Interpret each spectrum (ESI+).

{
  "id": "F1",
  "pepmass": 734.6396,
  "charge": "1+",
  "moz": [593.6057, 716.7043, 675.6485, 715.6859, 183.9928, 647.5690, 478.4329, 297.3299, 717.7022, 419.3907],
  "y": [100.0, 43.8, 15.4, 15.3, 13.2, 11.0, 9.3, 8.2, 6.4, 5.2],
  "ion": ["", "", "", "", "", "C38H80O5P+ (loss of C4H9NO)", "", "", "", ""]
}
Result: A weak lead: PC O-34:0, C42H88NO6P, [M+H]+. This scan alone may not settle the call. It comes off at 1380 s.

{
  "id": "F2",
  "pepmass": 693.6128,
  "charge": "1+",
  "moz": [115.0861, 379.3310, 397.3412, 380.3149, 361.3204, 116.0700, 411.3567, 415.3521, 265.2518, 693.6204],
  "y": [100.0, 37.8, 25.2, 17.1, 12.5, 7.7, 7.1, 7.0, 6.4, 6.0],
  "ion": ["C5H11N2O+", "C23H43N2O2+", "C23H45N2O3+", "C23H42NO3+", "C23H41N2O+", "C5H10NO2+", "C24H47N2O3+", "C23H47N2O4+", "C18H33O+", ""]
}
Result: Likely formula C42H80N2O5 ([M+H]+, ion C42H81N2O5+). Class: Carboxylic acids and derivatives. It comes off at 1356 s.
Ranked candidates for C42H80N2O5 [M+H]+: 0.24 CCCCCCCCCCCCCCCC(CC(=O)NC(CCCN)C(=O)O)OC(=O)CCCCCCCCCC1CC1CCCCCC | 0.03 CCCCCCCCCC=CCCCCCCCC(=O)OC(CCCCCCCCC)CCCCCCCC(=O)NC(CCCN)C(=O)O | 0.03 CCCCCCCCC=CCCCCCCCCC(=O)OC(CCCCCCCCCCCCCCC)CC(=O)NC(CCCN)C(=O)O (in silico) | 0.70 something else

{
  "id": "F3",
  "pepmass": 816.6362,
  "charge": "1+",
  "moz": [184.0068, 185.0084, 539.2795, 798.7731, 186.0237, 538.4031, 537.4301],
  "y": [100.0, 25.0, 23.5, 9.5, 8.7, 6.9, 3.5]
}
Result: Tentative composition C46H89NO8P+. What was isolated is the M+2 isotope of that ion. It comes off at 1373 s.

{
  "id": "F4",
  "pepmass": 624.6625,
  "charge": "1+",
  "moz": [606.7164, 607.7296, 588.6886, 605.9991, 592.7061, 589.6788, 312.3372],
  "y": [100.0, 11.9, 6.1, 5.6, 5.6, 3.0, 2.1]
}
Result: Reads as inorganic or metal-containing ion. This scan alone may not settle the call. It comes off at 1388 s.

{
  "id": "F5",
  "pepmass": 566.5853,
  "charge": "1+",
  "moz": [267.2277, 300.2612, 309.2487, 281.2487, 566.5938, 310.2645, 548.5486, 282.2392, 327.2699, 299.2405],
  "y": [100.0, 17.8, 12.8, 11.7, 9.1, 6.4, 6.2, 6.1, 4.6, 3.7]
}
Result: Tentative composition C37H76NO2+. This scan alone may not settle the call. Much of the strong signal is not assigned to this ion. It comes off at 1387 s.

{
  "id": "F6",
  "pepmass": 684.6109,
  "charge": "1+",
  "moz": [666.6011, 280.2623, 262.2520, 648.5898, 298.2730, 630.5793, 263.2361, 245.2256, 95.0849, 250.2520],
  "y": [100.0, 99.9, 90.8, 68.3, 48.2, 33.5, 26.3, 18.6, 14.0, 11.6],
  "ion": ["C41H80NO5+ (loss of H2O)", "C18H34NO+", "C18H32N+", "C41H78NO4+ (loss of 2 H2O)", "C18H36NO2+", "C41H76NO3+ (loss of 3 H2O)", "C18H31O+", "C18H29+", "C7H11+", "C17H32N+"]
}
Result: A weak lead: Cer 41:1;O5, C41H81NO6, [M+H]+. It comes off at 1384 s.

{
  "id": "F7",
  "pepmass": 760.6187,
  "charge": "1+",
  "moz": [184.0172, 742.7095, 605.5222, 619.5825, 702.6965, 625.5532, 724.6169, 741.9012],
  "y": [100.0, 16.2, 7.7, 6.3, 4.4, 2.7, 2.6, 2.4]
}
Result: Tentative composition C43H87NO7P+. This scan alone may not settle the call. It comes off at 1350 s.

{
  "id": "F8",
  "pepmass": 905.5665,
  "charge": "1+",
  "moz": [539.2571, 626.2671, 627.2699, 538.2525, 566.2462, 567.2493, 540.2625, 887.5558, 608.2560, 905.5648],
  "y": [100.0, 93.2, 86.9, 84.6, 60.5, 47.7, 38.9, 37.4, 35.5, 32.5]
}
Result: [M+H]+ of C55H74N4O7; a weak lead is C=Cc1c(C)c2cc3nc(c4c5nc(cc6[nH]c(cc1[nH]2)c(C)c6CC)C(C)=C5C(=O)OC4(O)C(=O)OC)C(CCC(=O)OCC=C(C)CCCC(C)CCCC(C)CCCC(C)C)C3C or something close to it. What was isolated is the M+2 isotope of that ion. It comes off at 1367 s.

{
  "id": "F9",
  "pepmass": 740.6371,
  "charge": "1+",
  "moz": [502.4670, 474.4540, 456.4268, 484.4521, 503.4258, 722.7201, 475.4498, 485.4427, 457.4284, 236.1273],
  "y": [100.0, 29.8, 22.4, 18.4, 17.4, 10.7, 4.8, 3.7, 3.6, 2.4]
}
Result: Composition C44H86NO7+; not identified further. This scan alone may not settle the call. It comes off at 1375 s.

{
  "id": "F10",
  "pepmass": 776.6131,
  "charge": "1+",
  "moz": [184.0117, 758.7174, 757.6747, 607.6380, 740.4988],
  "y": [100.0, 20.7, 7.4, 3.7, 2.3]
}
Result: Tentative composition C43H87NO8P+. Class: Glycerophospholipids. This scan alone may not settle the call. It comes off at 1345 s.

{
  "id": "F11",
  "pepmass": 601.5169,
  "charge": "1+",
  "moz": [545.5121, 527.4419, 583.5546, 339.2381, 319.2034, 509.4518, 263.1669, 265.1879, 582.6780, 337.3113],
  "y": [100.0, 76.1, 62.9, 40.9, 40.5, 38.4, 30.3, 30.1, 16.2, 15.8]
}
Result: Tentative composition C39H69O4+. It comes off at 1371 s.

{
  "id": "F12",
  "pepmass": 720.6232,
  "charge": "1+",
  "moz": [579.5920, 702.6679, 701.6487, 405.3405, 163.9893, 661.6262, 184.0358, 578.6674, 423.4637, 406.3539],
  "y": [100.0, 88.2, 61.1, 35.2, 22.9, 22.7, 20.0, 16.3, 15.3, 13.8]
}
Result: Tentative composition C41H87NO6P+. This scan alone may not settle the call. It comes off at 1358 s.

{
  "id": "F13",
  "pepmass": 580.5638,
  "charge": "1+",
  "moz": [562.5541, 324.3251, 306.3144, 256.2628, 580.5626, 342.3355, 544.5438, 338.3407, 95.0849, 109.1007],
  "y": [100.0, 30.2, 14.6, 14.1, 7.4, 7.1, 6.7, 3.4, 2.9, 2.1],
  "ion": ["C37H72NO2+ (loss of H2O)", "C21H42NO+", "C21H40N+", "C16H34NO+", "C37H74NO3+ precursor", "C21H44NO2+", "C37H70NO+ (loss of 2 H2O)", "", "", ""]
}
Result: A weak lead: Cer 37:1;O2, C37H73NO3, [M+H]+. It comes off at 1358 s.

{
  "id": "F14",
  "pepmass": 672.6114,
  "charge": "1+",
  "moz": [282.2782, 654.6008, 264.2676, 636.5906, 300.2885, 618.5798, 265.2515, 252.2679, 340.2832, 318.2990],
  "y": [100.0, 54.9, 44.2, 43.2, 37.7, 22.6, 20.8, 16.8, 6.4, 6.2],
  "ion": ["C18H36NO+", "C40H80NO5+ (loss of H2O)", "C18H34N+", "C40H78NO4+ (loss of 2 H2O)", "C18H38NO2+", "C40H76NO3+ (loss of 3 H2O)", "C18H33O+", "C17H34N+", "C20H38NO3+", "C18H40NO3+"]
}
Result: A weak lead: Cer 40:0;O5, C40H81NO6, [M+H]+. It comes off at 1379 s.

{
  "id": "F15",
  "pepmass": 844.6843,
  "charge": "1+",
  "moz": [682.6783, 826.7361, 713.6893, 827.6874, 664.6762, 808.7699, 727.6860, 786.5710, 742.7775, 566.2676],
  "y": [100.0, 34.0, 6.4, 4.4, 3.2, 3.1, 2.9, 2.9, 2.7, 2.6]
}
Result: Tentative composition C48H94NO10+. This scan alone may not settle the call. It comes off at 1386 s.

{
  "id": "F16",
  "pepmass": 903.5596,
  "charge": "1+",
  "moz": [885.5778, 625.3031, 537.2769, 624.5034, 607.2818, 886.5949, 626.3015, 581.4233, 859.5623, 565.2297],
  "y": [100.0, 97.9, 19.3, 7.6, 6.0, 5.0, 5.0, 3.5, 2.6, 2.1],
  "ion": ["", "C38H43NO7+•", "C39H37O2+", "", "", "", "", "", "", ""]
}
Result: Tentative composition C55H75N4O7+. This scan alone may not settle the call. It comes off at 1374 s.

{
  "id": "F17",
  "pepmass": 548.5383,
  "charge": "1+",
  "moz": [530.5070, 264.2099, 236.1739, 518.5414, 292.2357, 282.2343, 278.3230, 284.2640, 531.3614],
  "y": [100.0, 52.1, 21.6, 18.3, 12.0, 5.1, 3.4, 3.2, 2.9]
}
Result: Composition C36H70NO2+; not identified further. This scan alone may not settle the call. It comes off at 1367 s.

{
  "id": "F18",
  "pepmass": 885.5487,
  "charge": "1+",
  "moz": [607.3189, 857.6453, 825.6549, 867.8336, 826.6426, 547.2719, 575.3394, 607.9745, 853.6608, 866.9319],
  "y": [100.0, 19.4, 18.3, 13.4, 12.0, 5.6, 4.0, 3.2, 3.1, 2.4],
  "ion": ["C43H43O3+", "", "", "", "", "", "C42H43N2+", "", "", ""]
}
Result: [M+H]+ of C55H72N4O6; a weak lead is Pheophytin-b, C=Cc1c(C)c2cc3nc(c4c5[nH]c(cc6nc(cc1[nH]2)C(C=O)=C6CC)c(C)c5C(=O)C4C(=O)OC)C(CCC(=O)OCC=C(C)CCCC(C)CCCC(C)CCCC(C)C)C3C or something close to it. Class: Tetrapyrroles and derivatives. This scan alone may not settle the call. It comes off at 1352 s.
Ranked candidates for C55H72N4O6 [M+H]+: 0.61 Pheophytin-b, C=Cc1c(C)c2cc3nc(c4c5[nH]c(cc6nc(cc1[nH]2)C(C=O)=C6CC)c(C)c5C(=O)C4C(=O)OC)C(CCC(=O)OCC=C(C)CCCC(C)CCCC(C)CCCC(C)C)C3C | 0.39 something else

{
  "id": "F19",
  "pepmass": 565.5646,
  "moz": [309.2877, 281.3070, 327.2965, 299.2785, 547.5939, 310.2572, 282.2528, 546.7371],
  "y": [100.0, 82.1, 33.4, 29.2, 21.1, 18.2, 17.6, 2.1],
  "ion": ["C19H37N2O+", "", "", "", "", "", "", ""]
}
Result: [M+H]+ of C36H72N2O2; a weak lead is N-[2-(hexadecanoylamino)ethyl]octadecanamide, CCCCCCCCCCCCCCCCCC(=O)NCCNC(=O)CCCCCCCCCCCCCCC or something close to it. This scan alone may not settle the call. It comes off at 1389 s.
Ranked candidates for C36H72N2O2 [M+H]+: 0.69 N-[2-(hexadecanoylamino)ethyl]octadecanamide, CCCCCCCCCCCCCCCCCC(=O)NCCNC(=O)CCCCCCCCCCCCCCC | 0.31 something else

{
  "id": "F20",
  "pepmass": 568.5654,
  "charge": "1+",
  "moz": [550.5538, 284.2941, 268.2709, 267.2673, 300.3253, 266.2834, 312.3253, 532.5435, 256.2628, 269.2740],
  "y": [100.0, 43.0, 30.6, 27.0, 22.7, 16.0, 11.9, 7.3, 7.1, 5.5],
  "ion": ["C36H72NO2+ (loss of H2O)", "C18H38NO+", "", "C18H35O+", "C19H42NO+", "C18H36N+", "C20H42NO+", "C36H70NO+ (loss of 2 H2O)", "C16H34NO+", ""]
}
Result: Likely the lipid Cer 36:0;O2 (C36H73NO3, [M+H]+). It comes off at 1390 s.

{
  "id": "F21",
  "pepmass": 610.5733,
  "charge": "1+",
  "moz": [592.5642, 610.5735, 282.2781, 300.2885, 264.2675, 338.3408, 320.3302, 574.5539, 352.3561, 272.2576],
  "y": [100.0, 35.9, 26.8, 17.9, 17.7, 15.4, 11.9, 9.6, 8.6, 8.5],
  "ion": ["C38H74NO3+ (loss of H2O)", "C38H76NO4+ precursor", "C18H36NO+", "C18H38NO2+", "C18H34N+", "C22H44NO+", "C22H42N+", "C38H72NO2+ (loss of 2 H2O)", "C23H46NO+", "C16H34NO2+"]
}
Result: Tentative composition C38H76NO4+. It comes off at 1373 s.

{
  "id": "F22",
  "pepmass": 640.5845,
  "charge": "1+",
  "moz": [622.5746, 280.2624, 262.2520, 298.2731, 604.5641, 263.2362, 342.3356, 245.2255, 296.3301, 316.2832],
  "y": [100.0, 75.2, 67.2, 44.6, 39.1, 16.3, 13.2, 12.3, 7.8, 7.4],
  "ion": ["C39H76NO4+ (loss of H2O)", "C18H34NO+", "C18H32N+", "C18H36NO2+", "C39H74NO3+ (loss of 2 H2O)", "C18H31O+", "C21H44NO2+", "C18H29+", "C20H42N+", "C18H38NO3+"]
}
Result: A weak lead: Cer 39:1;O4, C39H77NO5, [M+H]+. It comes off at 1369 s.

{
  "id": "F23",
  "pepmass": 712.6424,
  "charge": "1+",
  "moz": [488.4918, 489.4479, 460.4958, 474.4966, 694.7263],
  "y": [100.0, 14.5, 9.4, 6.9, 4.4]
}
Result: Tentative formulas, best first: C43H86NO6+, score 0.42. It comes off at 1376 s.

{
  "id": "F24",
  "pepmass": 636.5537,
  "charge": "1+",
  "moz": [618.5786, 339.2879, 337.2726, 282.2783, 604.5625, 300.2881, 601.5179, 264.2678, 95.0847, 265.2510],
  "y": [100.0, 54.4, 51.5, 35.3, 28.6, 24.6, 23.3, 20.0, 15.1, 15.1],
  "ion": ["", "C21H39O3+", "C21H37O3+", "C18H36NO+", "", "C18H38NO2+", "C39H69O4+ (loss of H2O + NH3)", "C18H34N+", "C7H11+", "C18H33O+"]
}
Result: Composition C39H74NO5+; not identified further. Class: Glycerolipids. It comes off at 1369 s.

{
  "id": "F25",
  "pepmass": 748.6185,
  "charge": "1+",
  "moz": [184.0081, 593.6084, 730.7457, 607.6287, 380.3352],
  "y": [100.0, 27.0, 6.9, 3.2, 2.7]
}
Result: Tentative composition C42H87NO7P+. This scan alone may not settle the call. It comes off at 1357 s.

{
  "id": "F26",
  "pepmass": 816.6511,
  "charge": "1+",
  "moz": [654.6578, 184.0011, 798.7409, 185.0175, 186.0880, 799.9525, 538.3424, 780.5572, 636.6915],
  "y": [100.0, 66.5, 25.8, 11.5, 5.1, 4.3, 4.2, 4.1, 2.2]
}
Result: Tentative composition C46H90NO10+. This scan alone may not settle the call. It comes off at 1359 s.

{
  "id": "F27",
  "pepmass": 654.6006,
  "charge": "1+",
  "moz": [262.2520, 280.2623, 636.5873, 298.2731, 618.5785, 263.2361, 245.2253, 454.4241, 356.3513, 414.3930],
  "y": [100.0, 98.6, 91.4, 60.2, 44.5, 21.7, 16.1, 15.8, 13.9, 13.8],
  "ion": ["C18H32N+", "C18H34NO+", "C40H78NO4+ (loss of H2O)", "C18H36NO2+", "C40H76NO3+ (loss of 2 H2O)", "C18H31O+", "C18H29+", "C28H56NO3+", "C22H46NO2+", "C25H52NO3+"]
}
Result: Likely formula C40H79NO5 ([M+H]+, ion C40H80NO5+). Class: Sphingolipids. It comes off at 1359 s.

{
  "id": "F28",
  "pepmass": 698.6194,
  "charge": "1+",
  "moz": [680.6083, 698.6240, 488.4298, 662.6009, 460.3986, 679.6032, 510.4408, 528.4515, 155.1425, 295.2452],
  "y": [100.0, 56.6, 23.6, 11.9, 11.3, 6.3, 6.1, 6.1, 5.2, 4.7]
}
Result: Reads as inorganic or metal-containing ion. This scan alone may not settle the call. It comes off at 1360 s.

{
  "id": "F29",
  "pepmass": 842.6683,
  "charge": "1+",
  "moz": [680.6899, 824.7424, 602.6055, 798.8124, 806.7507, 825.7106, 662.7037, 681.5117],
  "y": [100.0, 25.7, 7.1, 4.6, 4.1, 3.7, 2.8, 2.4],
  "ion": ["C44H90NO3+", "", "", "", "", "", "", ""]
}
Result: Likely formula C48H91NO10 ([M+H]+, ion C48H92NO10+). This scan alone may not settle the call. It comes off at 1347 s.

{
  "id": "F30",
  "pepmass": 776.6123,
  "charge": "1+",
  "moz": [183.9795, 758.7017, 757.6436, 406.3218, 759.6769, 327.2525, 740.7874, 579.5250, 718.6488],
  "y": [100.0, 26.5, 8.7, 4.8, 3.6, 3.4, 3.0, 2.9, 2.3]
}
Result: Tentative composition C43H87NO8P+. Class: Glycerophospholipids. This scan alone may not settle the call. It comes off at 1367 s.

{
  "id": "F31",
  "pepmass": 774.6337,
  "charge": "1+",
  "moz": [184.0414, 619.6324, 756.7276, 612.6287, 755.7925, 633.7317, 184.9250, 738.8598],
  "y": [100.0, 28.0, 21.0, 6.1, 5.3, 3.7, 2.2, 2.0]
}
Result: Tentative composition C44H89NO7P+. This scan alone may not settle the call. Much of the strong signal is not assigned to this ion. It comes off at 1378 s.

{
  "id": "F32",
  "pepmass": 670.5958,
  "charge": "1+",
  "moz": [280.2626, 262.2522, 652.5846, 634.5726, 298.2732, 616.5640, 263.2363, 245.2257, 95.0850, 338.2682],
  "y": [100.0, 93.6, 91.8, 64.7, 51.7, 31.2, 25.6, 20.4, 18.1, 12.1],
  "ion": ["C18H34NO+", "C18H32N+", "C40H78NO5+ (loss of H2O)", "C40H76NO4+ (loss of 2 H2O)", "C18H36NO2+", "C40H74NO3+ (loss of 3 H2O)", "C18H31O+", "C18H29+", "C7H11+", "C20H36NO3+"]
}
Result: A weak lead: Cer 40:1;O5, C40H79NO6, [M+H]+. It comes off at 1356 s.

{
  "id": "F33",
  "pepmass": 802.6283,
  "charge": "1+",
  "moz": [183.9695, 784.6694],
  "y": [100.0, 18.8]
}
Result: Tentative composition C45H89NO8P+. Much of the strong signal is not assigned to this ion. It comes off at 1362 s.

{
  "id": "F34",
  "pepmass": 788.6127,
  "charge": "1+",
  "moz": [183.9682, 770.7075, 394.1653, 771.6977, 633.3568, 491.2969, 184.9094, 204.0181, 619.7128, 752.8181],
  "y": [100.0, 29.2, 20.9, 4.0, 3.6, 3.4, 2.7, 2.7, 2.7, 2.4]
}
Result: Tentative composition C44H87NO8P+. Much of the strong signal is not assigned to this ion. It comes off at 1361 s.

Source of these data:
Source given for the study: soil microbial community
Acquired on: LTQ Orbitrap Velos Pro
Material: arid grassland soil
Time: 10 min after wet-up
Treatment: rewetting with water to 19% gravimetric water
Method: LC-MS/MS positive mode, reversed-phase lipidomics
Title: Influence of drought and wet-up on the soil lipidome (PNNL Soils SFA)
Keywords: soil lipidomics, drought, wet-up
Accession: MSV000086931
